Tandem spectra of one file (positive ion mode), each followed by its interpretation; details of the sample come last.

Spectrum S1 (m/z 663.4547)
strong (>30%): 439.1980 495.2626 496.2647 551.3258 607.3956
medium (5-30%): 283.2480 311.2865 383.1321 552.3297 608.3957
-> Composition C42H64O4P+; not identified further. This scan alone may not settle the call. Elutes at 447 s.

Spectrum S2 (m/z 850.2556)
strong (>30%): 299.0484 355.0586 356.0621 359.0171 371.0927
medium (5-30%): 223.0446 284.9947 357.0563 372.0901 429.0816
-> Best ion formula, uncertain: C42H44NO18+. This ion alone may not settle the call. Confidence 0.78. Elutes at 455 s.
Peak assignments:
223.0446 = C7H11O8+
371.0927 = C23H15O5+
429.0816 = C21H17O10+

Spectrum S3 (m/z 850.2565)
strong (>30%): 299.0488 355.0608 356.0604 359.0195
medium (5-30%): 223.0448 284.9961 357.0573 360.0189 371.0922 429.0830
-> Best ion formula, uncertain: C42H44NO18+. This ion alone may not settle the call. Confidence 0.78. Elutes at 458 s.
Peak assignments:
223.0448 = C7H11O8+
284.9961 = C6H7NO12+•
356.0604 = C14H14NO10+
360.0189 = C12H10NO12+
371.0922 = C23H15O5+
429.0830 = C21H17O10+

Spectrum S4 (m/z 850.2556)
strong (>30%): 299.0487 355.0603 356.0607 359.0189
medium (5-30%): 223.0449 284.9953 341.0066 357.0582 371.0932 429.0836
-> Best ion formula, uncertain: C42H44NO18+. This ion alone may not settle the call. Confidence 0.78. Elutes at 459 s.
Peak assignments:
223.0449 = C7H11O8+
284.9953 = C6H7NO12+•
429.0836 = C24H15NO7+•

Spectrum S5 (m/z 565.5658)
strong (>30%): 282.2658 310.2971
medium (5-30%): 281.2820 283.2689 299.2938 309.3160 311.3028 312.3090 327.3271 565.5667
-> Ranked ion formulas (unconfirmed): C36H73N2O2+ (score 0.22, explains 51%). Elutes at 460 s.

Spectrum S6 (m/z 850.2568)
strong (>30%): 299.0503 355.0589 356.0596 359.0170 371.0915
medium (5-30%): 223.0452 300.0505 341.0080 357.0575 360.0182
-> Best ion formula, uncertain: C42H44NO18+. This ion alone may not settle the call. Confidence 0.78. Elutes at 461 s.
Peak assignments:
223.0452 = C7H11O8+
300.0505 = C15H10NO6+
360.0182 = C9H12O15+•
371.0915 = C23H15O5+

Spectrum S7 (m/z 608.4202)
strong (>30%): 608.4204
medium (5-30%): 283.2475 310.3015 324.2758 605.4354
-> Best ion formula, uncertain: C31H64NO6P2+. This scan alone may not settle the call. Elutes at 478 s.

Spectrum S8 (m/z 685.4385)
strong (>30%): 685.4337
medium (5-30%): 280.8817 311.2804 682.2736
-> Best ion formula, uncertain: C42H63NaO4P+. This ion alone may not settle the call. Elutes at 486 s.

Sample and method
Organism or sample type: Staphylococcus sp.
MS platform: impact HD
Material: culture extract of skin isolate
Extract: SPE HLB, 100% MeOH elution
Setting: human skin isolate
Medium: TSB
Title: Human Skin Microbiome Isolates
